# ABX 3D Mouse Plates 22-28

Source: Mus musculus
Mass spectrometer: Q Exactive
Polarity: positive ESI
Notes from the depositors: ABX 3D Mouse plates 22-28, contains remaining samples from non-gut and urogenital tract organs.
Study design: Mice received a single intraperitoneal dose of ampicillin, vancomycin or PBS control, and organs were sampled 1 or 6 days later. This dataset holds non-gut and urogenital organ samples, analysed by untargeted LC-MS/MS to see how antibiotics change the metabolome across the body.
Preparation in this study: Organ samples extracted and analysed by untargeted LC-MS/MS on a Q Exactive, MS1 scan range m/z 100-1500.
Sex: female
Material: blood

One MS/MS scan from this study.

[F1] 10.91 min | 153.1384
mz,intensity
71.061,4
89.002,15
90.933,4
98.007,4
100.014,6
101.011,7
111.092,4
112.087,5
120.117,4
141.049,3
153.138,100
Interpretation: Tentative composition C9H17N2+. A better scan would help confirm this.
